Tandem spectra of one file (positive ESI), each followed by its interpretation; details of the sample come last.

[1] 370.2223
57.071 (11, C4H9+), 74.097 (100), 75.100 (5), 81.070 (4, C6H9+), 89.060 (4, C4H9O2+), 95.086 (5, C7H11+), 107.086 (7, C8H11+), 109.065 (5, C7H9O+), 119.085 (4, C9H11+), 145.101 (5)
-> Tentative composition C19H32NO6+. Retention 3.6 min.

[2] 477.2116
57.071 (11, C4H9+), 71.050 (20, C4H7O+), 74.097 (100), 81.070 (10, C6H9+), 85.029 (24, C4H5O2+), 89.060 (8, C4H9O2+), 93.070 (9, C7H9+), 95.049 (9, C6H7O+), 97.065 (7, C6H9O+), 99.045 (7, C5H7O2+), 105.070 (8, C8H9+), 109.065 (10, C7H9O+), 122.082 (13), 133.101 (7), 135.080 (11, C9H11O+), 137.060 (36, C8H9O2+), 151.075 (21, C9H11O2+), 163.075 (11, C10H11O2+), 165.091 (9, C10H13O2+), 175.075 (11, C11H11O2+), 189.091 (9, C12H13O2+), 217.173 (25)
-> Tentative composition C25H33O9+. Retention 3.6 min.

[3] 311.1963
60.045 (17, C2H6NO+), 67.055 (10, C5H7+), 74.097 (39, C4H12N+), 81.070 (37, C6H9+), 85.040 (16, C3H5N2O+), 93.070 (19, C7H9+), 95.086 (26, C7H11+), 105.070 (13, C8H9+), 107.086 (14, C8H11+), 119.086 (23, C9H11+), 123.081 (11, C8H11O+), 131.085 (13), 145.101 (18), 153.011 (13), 157.101 (10, C12H13+), 159.117 (20), 171.022 (100), 185.096 (11, C13H13O+), 197.130 (11), 207.118 (12), 218.939 (10), 249.165 (21)
-> Tentative composition C16H27N2O4+. The call may need more than this one scan. Retention 3.6 min.
Chance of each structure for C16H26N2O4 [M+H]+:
COc1cc(CCC(O)CC(=O)NCCCCN)ccc1O (in silico), p=10%
other, p=90%

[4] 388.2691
57.071 (9, C4H9+), 74.097 (100), 75.100 (5), 93.070 (5, C7H9+), 107.086 (5, C8H11+), 145.101 (5), 149.023 (4, C8H5O3+), 371.184 (11), 373.198 (5)
-> Tentative composition C20H38NO6+. Retention 3.6 min.

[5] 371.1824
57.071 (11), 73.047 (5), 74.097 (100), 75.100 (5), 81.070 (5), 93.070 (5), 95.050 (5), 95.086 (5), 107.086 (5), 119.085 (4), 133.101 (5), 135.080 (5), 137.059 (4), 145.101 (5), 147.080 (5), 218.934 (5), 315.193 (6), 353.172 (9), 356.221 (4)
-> C20H28NaO5+; most likely C20H28O5 as [M+Na]+. No structure assigned. Much of the strong signal is not assigned to this ion. Retention 3.7 min.

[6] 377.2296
74.097 (8), 81.070 (2, C6H9+), 93.070 (2, C7H9+), 95.049 (2, C6H7O+), 95.086 (2, C7H11+), 107.086 (2, C8H11+), 109.065 (2, C7H9O+), 109.102 (2, C8H13+), 119.086 (2, C9H11+), 121.102 (2), 131.085 (2), 133.101 (2), 145.101 (4), 147.080 (2, C10H11O+), 157.101 (2, C12H13+), 161.096 (2, C11H13O+), 171.117 (2, C13H15+), 253.195 (2, C19H25+), 283.205 (3), 301.216 (13, C20H29O2+ (H5NaO3 lost)), 302.220 (3), 377.230 (100, C20H34NaO5+ (precursor))
-> Tentative composition C20H34NaO5+. Retention 3.6 min.

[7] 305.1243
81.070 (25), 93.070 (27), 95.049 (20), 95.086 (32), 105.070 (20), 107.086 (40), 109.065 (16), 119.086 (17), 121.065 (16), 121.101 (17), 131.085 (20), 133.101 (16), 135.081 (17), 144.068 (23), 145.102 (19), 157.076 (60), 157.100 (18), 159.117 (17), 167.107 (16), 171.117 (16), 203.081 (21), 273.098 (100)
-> Losses from the precursor: CH4O to 273.098. Candidate ion formulas, none certain: C14H17N4O4+, score 0.63. Top candidate: [M+H]+ of C14H16N4O4. Assuming C14H17N4O4+: main product ions: 273.098 C13H13N4O3+, 203.081 C11H11N2O2+, 167.107 C10H15O2+, 157.076 C10H9N2+, 135.081 C9H11O+, 121.065 C8H9O+, 119.086 C9H11+, 109.065 C7H9O+, 107.086 C8H11+, 105.070 C8H9+, 95.086 C7H11+, 95.049 C6H7O+, 93.070 C7H9+, 81.070 C6H9+. Retention 3.5 min.

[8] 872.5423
87.045 (22, C4H7O2+), 89.060 (100, C4H9O2+ from *CCOCCO), 90.063 (6), 133.086 (34), 177.111 (7), 217.794 (9), 217.820 (5)
-> Likely OCCOCCOCCOCCOCCOCCOCCOCCOCCOCCOCCOCCOCCOCCOCCOCCOCCOCCOCCO (C38H78O20, [M+NH4]+). Retention 3.6 min.
Chance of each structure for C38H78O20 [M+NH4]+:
OCCOCCOCCOCCOCCOCCOCCOCCOCCOCCOCCOCCOCCOCCOCCOCCOCCOCCOCCO, p=72%
other, p=28%

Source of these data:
Source given for the study: environmental samples
Acquired on: Q Exactive HF
Preparation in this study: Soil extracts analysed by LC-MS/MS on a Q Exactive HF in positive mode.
Setting: forest
Method: positive mode LC-MS/MS, Q Exactive HF
Material: forest soil
Project: Tuebingen Forest Soil Meta-Metabolome
Keywords: Soil, Meta-Metabolome
